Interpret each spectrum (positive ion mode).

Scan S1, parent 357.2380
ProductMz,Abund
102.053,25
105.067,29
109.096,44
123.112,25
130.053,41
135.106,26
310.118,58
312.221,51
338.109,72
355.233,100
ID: Unassigned. RT = 15.3 min

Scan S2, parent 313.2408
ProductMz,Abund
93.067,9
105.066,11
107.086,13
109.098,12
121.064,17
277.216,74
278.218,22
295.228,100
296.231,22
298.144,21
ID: Ion C18H33O4+, likely [M+H]+ of C18H32O4; structure open. This scan alone may not settle the call. RT = 16.0 min.
Assigned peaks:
  107.086: C8H11+
  277.216: C18H29O2+ loss of 2 H2O
  295.228: C18H31O3+ loss of H2O

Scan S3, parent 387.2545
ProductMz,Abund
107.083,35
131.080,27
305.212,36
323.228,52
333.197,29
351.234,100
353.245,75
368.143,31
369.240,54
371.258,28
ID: Tentative composition C24H35O4+. This scan alone may not settle the call. Some main peaks are unassigned, so the spectrum may be mixed. RT = 14.0 min

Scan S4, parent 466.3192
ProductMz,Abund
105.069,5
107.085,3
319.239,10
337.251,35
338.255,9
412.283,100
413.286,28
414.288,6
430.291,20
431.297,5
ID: Ion formula C26H44NO6+; adduct and structure open. This scan alone may not settle the call. RT = 14.3 min.
Assigned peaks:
  337.251: C24H33O+ loss of C2H11NO5

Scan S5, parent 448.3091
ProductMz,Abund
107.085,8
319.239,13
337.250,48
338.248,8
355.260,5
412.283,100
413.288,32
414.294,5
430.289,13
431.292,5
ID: [M+H-H2O]+ of C26H43NO6; a weak lead is glycocholic acid, CC(CCC(=O)NCC(=O)O)C1CCC2C3C(O)CC4CC(O)CCC4(C)C3CC(O)C12C or something close to it. Another ion of the same compound would help confirm this. RT = 14.3 min.
Assigned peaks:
  107.085: C8H11+
  338.248: C23H32NO+ loss of C3H10O4
  412.283: C26H38NO3+ loss of 2 H2O

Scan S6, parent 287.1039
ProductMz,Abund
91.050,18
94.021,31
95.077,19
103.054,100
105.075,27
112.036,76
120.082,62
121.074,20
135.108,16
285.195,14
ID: Tentative composition C15H15N2O4+. RT = 15.9 min

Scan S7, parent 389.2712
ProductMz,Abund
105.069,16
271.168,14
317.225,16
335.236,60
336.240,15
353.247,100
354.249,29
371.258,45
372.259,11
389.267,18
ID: Ion C24H37O4+, likely [M+H]+ of C24H36O4; structure open. Class: Steroids and steroid derivatives. RT = 15.0 min.
Assigned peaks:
  271.168: C18H23O2+ loss of C6H14O2
  335.236: C24H31O+ loss of 3 H2O
  353.247: C24H33O2+ loss of 2 H2O
  371.258: C24H35O3+ loss of H2O
  389.267: C24H37O4+ precursor

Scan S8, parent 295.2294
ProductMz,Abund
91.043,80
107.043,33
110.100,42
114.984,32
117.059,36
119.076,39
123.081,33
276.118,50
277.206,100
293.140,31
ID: Tentative composition C18H31O3+. This scan alone may not settle the call. Some main peaks are unassigned, so the spectrum may be mixed. RT = 16.1 min

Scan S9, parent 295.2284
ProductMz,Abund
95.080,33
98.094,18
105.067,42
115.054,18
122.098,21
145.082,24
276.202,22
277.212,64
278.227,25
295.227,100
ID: Tentative composition C18H31O3+. Some main peaks are unassigned, so the spectrum may be mixed. RT = 16.2 min

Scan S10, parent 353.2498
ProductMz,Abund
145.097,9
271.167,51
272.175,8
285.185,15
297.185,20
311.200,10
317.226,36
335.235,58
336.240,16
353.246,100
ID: Ion formula C24H33O2+; adduct and structure open. Possibly formed in the source. RT = 15.1 min

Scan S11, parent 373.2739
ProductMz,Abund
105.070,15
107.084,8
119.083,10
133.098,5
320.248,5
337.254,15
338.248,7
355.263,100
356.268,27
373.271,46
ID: Ion C24H37O3+, likely [M+H]+ of C24H36O3; structure open. RT = 14.6 min.
Assigned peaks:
  105.070: C8H9+
  337.254: C24H33O+ loss of 2 H2O
  355.263: C24H35O2+ loss of H2O
  373.271: C24H37O3+ precursor

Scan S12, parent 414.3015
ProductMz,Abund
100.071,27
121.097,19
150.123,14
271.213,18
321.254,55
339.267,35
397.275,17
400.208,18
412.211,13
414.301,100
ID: Tentative composition C26H40NO3+. Some main peaks are unassigned, so the spectrum may be mixed. RT = 15.5 min

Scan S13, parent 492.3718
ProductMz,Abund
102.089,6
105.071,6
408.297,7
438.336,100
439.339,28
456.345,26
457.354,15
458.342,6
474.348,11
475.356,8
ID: Ion C29H50NO5+, likely [M+H]+ of C29H49NO5; structure open. RT = 15.9 min.
Assigned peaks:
  105.071: C8H9+
  438.336: C29H44NO2+ loss of 3 H2O
  456.345: C29H46NO3+ loss of 2 H2O
  457.354: C29H47NO3+•

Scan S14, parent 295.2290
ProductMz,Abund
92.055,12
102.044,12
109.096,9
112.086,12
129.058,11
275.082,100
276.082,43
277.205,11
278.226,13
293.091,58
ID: Tentative composition C18H31O3+. This scan alone may not settle the call. Some main peaks are unassigned, so the spectrum may be mixed. RT = 14.2 min

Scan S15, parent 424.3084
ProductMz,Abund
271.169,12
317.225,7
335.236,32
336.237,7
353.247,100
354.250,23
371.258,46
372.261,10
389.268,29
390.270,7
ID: [M+NH4]+ of C24H38O5; probably 7-Ketodeoxycholic acid, CC(CCC(=O)O)C1CCC2C3C(=O)CC4CC(O)CCC4(C)C3CC(O)C12C or a near isomer. RT = 15.1 min.
Assigned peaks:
  335.236: C24H31O+ loss of H11NO4
  353.247: C24H33O2+ loss of H9NO3
  371.258: C24H35O3+ loss of 2 H2O + NH3
  389.268: C24H37O4+ loss of H2O + NH3
Chance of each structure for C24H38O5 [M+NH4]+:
  7-Ketodeoxycholic acid, CC(CCC(=O)O)C1CCC2C3C(=O)CC4CC(O)CCC4(C)C3CC(O)C12C: 0.47
  other: 0.53

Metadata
Source: Streptomyces
Acquired on: GCT
This injection: setting: marine sponge-associated; material: bacterial culture isolated from marine sponge
Data set: Streptomyces from around Sabang island
